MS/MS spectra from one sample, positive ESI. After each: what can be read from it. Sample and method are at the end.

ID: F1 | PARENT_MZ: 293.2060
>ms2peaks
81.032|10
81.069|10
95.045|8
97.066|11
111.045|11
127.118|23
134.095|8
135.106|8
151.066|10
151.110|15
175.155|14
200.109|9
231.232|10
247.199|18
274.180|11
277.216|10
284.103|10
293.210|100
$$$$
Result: Precursor loses CH2O2 to 247.199. Elutes at 340 s.

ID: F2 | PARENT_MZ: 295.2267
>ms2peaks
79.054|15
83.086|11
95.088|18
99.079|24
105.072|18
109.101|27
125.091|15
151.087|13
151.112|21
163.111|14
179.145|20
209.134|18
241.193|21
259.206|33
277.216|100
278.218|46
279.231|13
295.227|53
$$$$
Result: The ion is C18H31O3+. Elutes at 355 s.

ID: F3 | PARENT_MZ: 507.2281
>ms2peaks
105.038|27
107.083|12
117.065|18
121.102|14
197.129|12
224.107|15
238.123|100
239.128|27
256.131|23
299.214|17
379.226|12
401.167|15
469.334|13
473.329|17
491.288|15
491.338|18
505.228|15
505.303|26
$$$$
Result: Likely Asperphenamate, O=C(NC(COC(=O)C(Cc1ccccc1)NC(=O)c1ccccc1)Cc1ccccc1)c1ccccc1 (C32H30N2O4, [M+H]+). Elutes at 339 s.

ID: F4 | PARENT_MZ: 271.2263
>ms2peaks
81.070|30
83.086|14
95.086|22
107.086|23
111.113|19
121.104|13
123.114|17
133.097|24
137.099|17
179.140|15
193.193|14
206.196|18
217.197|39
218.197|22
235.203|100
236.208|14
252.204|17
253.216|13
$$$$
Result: The ion is C16H31O3+. Some main peaks are unassigned, so the spectrum may be mixed. Elutes at 338 s.

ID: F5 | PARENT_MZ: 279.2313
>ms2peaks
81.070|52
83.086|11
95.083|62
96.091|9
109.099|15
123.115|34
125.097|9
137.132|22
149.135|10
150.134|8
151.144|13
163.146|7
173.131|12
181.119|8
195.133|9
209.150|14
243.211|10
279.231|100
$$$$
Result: The ion is C18H31O2+. A better scan would help confirm this. Elutes at 345 s.

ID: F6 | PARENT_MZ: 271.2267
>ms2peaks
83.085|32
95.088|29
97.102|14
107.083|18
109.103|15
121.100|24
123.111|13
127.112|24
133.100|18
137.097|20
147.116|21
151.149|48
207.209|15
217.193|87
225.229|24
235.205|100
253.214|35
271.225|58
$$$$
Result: Precursor loses 2 H2O to 235.205, CH2O2 + H2O to 207.209. Small ions: 83.085 C6H11+. Elutes at 338 s.

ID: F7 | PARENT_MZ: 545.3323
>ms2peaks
97.100|15 <C7H13+>
125.095|22
127.111|16 <C8H15O+>
157.084|18
171.100|23
213.111|54 <C11H17O4+>
227.128|42 <C12H19O4+>
357.231|82
358.229|17
371.243|48 <C20H35O6+ (loss of C8H14O4)>
372.248|16
383.205|66 <C20H31O7+ (loss of C8H18O3)>
401.218|59 <C20H33O8+ (loss of C8H16O2)>
402.216|16
527.319|100 <C28H47O9+ (loss of H2O)>
528.330|36 <C28H48O9+•>
543.323|26
543.353|23
$$$$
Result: Best ion formula, uncertain: C28H49O10+. Elutes at 358 s.

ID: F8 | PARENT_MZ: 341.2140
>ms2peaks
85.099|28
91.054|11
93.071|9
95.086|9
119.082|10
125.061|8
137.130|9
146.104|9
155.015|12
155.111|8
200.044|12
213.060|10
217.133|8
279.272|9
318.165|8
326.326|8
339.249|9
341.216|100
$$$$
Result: Small ions: 91.054 C7H7+. Elutes at 349 s.

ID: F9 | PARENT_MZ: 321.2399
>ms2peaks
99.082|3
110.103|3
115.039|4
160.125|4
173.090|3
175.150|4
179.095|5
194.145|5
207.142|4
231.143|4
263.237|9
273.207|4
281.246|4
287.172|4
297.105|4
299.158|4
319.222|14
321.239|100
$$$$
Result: Small ions: 115.039 C5H7O3+. Elutes at 363 s.

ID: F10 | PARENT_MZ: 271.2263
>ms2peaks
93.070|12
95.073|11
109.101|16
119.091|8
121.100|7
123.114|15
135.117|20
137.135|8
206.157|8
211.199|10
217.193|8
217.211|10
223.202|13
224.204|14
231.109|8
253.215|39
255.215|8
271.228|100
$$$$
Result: Precursor loses H2O to 253.215. Small ions: 109.101 C8H13+. Elutes at 340 s.

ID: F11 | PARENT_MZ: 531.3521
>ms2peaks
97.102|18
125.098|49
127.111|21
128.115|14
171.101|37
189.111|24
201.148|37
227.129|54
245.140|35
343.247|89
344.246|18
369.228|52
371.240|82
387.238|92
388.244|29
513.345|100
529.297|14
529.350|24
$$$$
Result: Small ions: 127.111 C8H15O+. Elutes at 367 s.

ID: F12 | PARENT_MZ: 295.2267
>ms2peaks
81.071|6 <C6H9+>
95.048|5 <C6H7O+>
107.086|7 <C8H11+ (loss of C10H20O3)>
113.097|6 <C7H13O+ (loss of C11H18O2)>
133.101|10 <C10H13+ (loss of C8H18O3)>
141.130|4
151.112|23 <C10H15O+ (loss of C8H16O2)>
153.089|5
161.132|7 <C12H17+ (loss of C6H14O3)>
167.108|4
221.156|5
241.192|6
249.222|7
259.204|8
277.216|100 <C18H29O2+ (loss of H2O)>
278.221|25
279.233|4
$$$$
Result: Ion C18H31O3+, likely [M+H]+ of C18H30O3; structure open. (p = 0.83). Elutes at 357 s.

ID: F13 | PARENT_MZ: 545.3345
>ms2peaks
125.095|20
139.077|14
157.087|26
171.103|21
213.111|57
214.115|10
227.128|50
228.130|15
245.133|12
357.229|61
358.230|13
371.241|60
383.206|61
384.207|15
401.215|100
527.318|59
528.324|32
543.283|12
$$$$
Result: Best ion formula, uncertain: C28H49O10+. A better scan would help confirm this. Elutes at 359 s.

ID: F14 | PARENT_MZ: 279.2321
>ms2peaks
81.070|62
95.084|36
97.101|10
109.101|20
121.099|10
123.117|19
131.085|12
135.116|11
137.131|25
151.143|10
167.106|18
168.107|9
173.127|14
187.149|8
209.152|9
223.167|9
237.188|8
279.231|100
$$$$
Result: The ion is C18H31O2+. Elutes at 344 s.

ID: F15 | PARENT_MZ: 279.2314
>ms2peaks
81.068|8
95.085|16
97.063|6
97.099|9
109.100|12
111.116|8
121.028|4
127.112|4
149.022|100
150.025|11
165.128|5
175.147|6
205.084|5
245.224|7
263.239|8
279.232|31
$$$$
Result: Best ion formula, uncertain: C18H31O2+. Some main peaks are unassigned, so the spectrum may be mixed. Elutes at 366 s.

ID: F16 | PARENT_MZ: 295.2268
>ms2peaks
81.071|13
95.086|8 <C7H11+>
99.079|14
107.085|7 <C8H11+ (loss of C10H20O3)>
121.098|12
123.116|10 <C9H15+ (loss of C9H16O3)>
127.113|6
135.117|21 <C10H15+ (loss of C8H16O3)>
151.112|15 <C10H15O+ (loss of C8H16O2)>
161.135|7
179.142|100 <C12H19O+ (loss of C6H12O2)>
180.145|10
221.154|8 <C14H21O2+ (loss of C4H10O)>
259.202|10
277.216|99 <C18H29O2+ (loss of H2O)>
278.219|23
279.224|12
295.228|24 <C18H31O3+ precursor>
$$$$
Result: A weak lead: FA 18:3;O, C18H30O3, [M+H]+. (p = 0.50). Elutes at 352 s.

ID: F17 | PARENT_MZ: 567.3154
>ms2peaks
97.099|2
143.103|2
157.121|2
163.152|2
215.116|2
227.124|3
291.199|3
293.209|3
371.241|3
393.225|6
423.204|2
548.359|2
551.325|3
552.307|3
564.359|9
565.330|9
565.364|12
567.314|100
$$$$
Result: The ion is C28H48NaO10+. This ion alone may not settle the call. Elutes at 359 s.

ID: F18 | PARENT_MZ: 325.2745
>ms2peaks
79.054|12 <C6H7+>
83.081|8
91.052|9
109.103|8
121.100|13
123.115|7
127.107|6
185.023|8
213.060|10
227.069|11
272.155|6
289.248|25
307.263|100 <C20H35O2+ (loss of H2O)>
308.268|13
309.255|6
315.184|8
323.239|12
325.273|30 <C20H37O3+ precursor>
$$$$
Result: Best ion formula, uncertain: C20H37O3+. (p = 0.75). Elutes at 341 s.

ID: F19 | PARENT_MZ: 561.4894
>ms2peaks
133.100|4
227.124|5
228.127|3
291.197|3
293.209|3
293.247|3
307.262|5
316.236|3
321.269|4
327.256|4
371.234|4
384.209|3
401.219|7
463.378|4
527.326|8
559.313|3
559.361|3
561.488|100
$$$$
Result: Best ion formula, uncertain: C36H65O4+. A better scan would help confirm this. Elutes at 360 s.

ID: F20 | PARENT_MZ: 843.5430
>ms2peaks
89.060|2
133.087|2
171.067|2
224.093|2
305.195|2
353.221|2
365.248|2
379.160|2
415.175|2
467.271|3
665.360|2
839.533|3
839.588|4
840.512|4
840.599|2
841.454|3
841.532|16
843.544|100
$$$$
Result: Small ions: 89.060 C4H9O2+. Elutes at 352 s.

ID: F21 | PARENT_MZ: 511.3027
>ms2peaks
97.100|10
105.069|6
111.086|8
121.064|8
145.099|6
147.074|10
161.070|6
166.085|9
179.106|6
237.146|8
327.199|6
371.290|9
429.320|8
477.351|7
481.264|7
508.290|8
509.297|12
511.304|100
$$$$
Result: Best ion formula, uncertain: C29H44NaO6+. Elutes at 344 s.

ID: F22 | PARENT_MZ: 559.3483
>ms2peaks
97.100|5 <C7H13+>
125.095|24
127.110|5
153.091|7 <C9H13O2+>
171.100|25
189.112|25 <C9H17O4+>
227.127|81 <C12H19O4+>
228.130|10
245.136|10
371.242|100 <C20H35O6+ (loss of C9H16O4)>
371.285|5
372.245|14
397.223|51 <C21H33O7+ (loss of C8H18O3)>
398.223|6
415.233|41 <C21H35O8+ (loss of C8H16O2)>
416.230|11
541.341|47
542.338|17
$$$$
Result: Best ion formula, uncertain: C29H51O10+. Elutes at 369 s.

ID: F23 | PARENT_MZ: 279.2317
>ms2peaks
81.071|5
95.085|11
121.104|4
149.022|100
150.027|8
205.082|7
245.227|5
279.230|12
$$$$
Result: The ion is C18H31O2+. A better scan would help confirm this. Some main peaks are unassigned, so the spectrum may be mixed. Elutes at 366 s.

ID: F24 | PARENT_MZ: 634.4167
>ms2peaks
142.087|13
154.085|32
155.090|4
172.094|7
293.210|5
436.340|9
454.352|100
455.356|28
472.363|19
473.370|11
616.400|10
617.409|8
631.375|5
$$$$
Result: Precursor loses C6H10O5 to 472.363, C6H12O6 to 454.352. Small ions: 142.087 C7H12NO2+. Elutes at 352 s.

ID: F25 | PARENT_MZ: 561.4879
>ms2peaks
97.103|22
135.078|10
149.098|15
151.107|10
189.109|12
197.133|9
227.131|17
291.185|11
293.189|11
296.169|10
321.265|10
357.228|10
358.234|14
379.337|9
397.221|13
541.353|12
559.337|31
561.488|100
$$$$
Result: Best ion formula, uncertain: C36H65O4+. A better scan would help confirm this. Some main peaks are unassigned, so the spectrum may be mixed. Elutes at 355 s.
